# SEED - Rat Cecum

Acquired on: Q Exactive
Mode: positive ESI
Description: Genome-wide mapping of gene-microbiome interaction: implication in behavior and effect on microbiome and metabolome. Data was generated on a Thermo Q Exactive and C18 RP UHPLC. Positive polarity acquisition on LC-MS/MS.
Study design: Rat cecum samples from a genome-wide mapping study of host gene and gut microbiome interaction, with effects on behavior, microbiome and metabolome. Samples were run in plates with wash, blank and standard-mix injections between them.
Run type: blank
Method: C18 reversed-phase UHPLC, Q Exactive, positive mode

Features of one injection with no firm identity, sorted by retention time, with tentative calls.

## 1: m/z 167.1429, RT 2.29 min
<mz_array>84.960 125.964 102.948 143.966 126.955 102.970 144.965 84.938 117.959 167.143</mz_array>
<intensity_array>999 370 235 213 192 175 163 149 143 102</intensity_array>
Likely inorganic or metal-containing ion.

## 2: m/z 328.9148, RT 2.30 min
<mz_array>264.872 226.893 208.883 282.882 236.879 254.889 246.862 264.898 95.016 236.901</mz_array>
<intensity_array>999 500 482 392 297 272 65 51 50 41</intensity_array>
Likely inorganic or metal-containing ion.

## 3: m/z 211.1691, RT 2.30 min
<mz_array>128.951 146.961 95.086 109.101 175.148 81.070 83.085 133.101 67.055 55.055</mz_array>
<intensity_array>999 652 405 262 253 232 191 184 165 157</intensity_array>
Losses from the precursor: 2 H2O to 175.148.

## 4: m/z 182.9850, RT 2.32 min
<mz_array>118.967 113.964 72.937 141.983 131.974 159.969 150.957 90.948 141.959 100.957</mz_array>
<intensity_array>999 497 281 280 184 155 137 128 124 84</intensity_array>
Likely inorganic or metal-containing ion.

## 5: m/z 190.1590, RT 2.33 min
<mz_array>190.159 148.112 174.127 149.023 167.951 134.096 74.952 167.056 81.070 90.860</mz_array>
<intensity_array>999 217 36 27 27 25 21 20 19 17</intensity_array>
C13H20N+; most likely C13H19N as [M+H]+. No structure assigned.
Chance of each structure for C13H19N [M+H]+: N-(2,4,6-trimethyl-3-propan-2-ylphenyl)methanimine, C=Nc1c(C)cc(C)c(C(C)C)c1C, p=0.12; CC1CCC2C(C)(C)C2(C=CC#N)C1, p=0.04; 8-methyl-3-propan-2-yl-5,6,7,8-tetrahydroquinoline, CC(C)c1cnc2c(c1)CCCC2C, p=0.03; other, p=0.81
Fragment ions: 81.070 = C6H9+; 134.096 = C9H12N+ (C4H8 lost); 148.112 = C10H14N+ (C3H6 lost); 174.127 = C12H16N+ (CH4 lost); 190.159 = C13H20N+ (precursor)

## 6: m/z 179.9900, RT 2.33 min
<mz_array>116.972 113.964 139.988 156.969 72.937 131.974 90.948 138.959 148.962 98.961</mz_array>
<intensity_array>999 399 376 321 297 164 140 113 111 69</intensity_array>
Likely inorganic or metal-containing ion.

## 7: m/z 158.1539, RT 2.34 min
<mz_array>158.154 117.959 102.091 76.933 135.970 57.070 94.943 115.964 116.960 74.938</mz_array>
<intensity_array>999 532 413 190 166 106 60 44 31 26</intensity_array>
Ion formula probably C9H20NO+.

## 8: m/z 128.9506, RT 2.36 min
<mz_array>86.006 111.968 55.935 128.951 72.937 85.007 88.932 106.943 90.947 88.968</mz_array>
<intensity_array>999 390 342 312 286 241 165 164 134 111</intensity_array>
Likely inorganic or metal-containing ion.

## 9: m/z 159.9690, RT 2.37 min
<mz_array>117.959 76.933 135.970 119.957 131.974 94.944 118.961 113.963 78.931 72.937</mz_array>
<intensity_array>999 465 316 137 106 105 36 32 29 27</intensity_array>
Likely inorganic or metal-containing ion.

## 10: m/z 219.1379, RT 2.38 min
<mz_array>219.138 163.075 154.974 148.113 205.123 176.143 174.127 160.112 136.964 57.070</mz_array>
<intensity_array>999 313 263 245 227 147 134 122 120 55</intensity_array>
Ion formula probably C14H19O2+.

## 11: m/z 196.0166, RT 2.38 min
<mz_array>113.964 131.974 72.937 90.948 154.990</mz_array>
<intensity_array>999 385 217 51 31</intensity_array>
Likely inorganic or metal-containing ion.

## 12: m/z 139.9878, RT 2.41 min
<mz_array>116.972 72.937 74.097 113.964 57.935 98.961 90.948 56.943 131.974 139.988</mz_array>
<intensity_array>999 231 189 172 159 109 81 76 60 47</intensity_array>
Likely inorganic or metal-containing ion.

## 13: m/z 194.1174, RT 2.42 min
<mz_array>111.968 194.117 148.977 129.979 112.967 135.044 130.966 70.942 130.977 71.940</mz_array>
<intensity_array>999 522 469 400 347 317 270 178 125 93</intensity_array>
C11H16NO2+; most likely C11H16NO2 as [M]+. No structure assigned. Some main peaks are unassigned, so the spectrum may be mixed.

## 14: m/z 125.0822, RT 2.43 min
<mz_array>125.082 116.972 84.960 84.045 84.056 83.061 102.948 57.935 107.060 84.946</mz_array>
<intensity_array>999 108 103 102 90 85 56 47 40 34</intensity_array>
Ion formula probably C5H9N4+.

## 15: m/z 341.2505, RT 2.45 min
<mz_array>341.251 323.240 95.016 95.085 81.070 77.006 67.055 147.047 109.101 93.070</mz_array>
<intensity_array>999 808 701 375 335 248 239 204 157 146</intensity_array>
Ion formula probably C20H37O2S+. This scan alone may not settle the call.
Fragment ions: 67.055 = C5H7+; 77.006 = C2H5OS+; 81.070 = C6H9+; 93.070 = C7H9+; 95.016 = C2H7O2S+; 95.085 = C7H11+; 109.101 = C8H13+; 147.047 = C6H11O2S+; 323.240 = C20H35OS+ (H2O lost); 341.251 = C20H37O2S+ (precursor)
